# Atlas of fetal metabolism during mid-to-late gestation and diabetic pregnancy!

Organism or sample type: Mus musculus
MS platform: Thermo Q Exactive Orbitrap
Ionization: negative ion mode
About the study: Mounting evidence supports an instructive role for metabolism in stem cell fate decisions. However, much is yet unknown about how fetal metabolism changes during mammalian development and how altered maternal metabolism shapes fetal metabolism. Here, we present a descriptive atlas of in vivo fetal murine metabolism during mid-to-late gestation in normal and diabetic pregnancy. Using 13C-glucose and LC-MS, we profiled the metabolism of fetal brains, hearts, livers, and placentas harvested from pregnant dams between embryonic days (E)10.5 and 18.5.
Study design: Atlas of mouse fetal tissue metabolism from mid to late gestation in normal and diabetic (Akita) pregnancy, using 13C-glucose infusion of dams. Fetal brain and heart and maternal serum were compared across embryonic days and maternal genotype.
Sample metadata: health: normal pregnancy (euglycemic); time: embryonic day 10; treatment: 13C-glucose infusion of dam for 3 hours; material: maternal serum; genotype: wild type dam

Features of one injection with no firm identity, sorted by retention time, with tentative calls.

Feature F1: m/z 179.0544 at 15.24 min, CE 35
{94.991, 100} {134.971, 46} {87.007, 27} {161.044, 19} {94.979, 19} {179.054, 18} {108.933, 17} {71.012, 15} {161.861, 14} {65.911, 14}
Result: Tentative composition C6H11O6-. Another ion of the same compound would help confirm this. Some main peaks are unassigned, so the spectrum may be mixed. The spectrum may be mixed.

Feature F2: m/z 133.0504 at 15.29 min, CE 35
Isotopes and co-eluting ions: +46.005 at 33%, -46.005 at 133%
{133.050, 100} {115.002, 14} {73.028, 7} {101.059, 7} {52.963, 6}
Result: Tentative composition C5H9O4-.

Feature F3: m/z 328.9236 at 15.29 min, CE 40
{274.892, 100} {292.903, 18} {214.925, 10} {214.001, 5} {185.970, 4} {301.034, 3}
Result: Reads as inorganic or metal-containing ion. (p = 0.80)

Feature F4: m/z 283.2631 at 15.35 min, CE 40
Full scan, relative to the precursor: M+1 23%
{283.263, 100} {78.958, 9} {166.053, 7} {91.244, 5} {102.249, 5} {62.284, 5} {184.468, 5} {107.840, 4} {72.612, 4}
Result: Tentative composition C18H35O2-.

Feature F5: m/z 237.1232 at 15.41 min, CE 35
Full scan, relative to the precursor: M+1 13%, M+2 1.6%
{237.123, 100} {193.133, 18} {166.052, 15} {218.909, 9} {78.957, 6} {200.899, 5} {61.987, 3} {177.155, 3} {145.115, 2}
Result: Tentative composition C12H17N2O3-. This scan alone may not settle the call.

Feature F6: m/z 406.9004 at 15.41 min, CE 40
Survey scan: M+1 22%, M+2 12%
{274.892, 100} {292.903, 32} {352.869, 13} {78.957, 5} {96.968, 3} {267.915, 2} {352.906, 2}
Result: Reads as inorganic or metal-containing ion. (p = 0.80)

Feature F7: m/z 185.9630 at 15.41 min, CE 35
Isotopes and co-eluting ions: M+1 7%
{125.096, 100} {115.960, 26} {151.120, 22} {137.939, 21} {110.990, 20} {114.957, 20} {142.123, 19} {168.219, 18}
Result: Reads as inorganic or metal-containing ion. This scan alone may not settle the call. (p = 0.78)

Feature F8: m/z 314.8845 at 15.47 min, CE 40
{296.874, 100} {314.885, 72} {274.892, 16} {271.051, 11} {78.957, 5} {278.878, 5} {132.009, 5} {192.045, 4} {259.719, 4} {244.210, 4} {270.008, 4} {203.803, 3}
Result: Reads as inorganic or metal-containing ion. This scan alone may not settle the call. (p = 0.78)

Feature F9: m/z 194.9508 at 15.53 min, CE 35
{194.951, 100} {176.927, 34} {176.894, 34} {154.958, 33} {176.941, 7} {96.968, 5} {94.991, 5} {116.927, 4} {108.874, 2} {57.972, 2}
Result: Reads as inorganic or metal-containing ion. (p = 0.80) The spectrum may be mixed.

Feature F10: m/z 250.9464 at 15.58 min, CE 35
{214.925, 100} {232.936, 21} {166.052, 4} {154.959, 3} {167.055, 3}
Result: Reads as inorganic or metal-containing ion. (p = 0.80)

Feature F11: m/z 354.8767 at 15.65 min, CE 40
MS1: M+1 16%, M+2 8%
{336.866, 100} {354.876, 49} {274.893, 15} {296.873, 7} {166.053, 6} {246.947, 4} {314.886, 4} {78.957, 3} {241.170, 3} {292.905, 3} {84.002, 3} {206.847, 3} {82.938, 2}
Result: Reads as inorganic or metal-containing ion. (p = 0.80)

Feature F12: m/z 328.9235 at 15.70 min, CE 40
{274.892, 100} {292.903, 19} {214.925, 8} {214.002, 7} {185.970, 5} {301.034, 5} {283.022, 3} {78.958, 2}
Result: Reads as inorganic or metal-containing ion. (p = 0.80)

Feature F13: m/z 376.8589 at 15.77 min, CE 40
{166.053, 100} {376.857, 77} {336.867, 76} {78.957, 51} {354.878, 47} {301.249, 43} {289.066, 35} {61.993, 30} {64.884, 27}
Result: Reads as inorganic or metal-containing ion. This scan alone may not settle the call. (p = 0.78)

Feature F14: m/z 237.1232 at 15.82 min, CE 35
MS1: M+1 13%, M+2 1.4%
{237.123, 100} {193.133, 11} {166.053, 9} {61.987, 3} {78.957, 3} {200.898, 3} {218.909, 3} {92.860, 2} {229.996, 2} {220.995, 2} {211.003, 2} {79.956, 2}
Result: Tentative composition C12H17N2O3-. This scan alone may not settle the call.

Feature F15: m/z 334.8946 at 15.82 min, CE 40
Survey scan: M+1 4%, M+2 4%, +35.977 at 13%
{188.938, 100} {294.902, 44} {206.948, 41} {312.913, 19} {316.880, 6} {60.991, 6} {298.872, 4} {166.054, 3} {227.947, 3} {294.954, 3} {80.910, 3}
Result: Reads as inorganic or metal-containing ion. (p = 0.80)

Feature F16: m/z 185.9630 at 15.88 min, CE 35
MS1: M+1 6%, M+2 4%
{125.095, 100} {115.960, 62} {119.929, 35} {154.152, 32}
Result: Reads as inorganic or metal-containing ion. This scan alone may not settle the call. (p = 0.78)

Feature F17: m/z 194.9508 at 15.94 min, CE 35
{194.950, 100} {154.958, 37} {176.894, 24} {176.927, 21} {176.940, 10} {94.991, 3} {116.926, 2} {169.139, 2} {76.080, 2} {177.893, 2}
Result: Reads as inorganic or metal-containing ion. (p = 0.80)

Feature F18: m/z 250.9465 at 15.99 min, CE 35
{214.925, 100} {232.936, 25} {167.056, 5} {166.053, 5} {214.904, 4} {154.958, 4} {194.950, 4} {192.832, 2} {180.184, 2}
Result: Reads as inorganic or metal-containing ion. (p = 0.80)

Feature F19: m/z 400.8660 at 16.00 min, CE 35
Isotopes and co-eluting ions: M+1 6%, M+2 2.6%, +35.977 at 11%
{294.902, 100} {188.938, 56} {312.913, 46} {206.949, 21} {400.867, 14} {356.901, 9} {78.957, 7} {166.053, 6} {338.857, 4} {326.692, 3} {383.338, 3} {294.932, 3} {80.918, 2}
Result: Reads as inorganic or metal-containing ion. (p = 0.80)
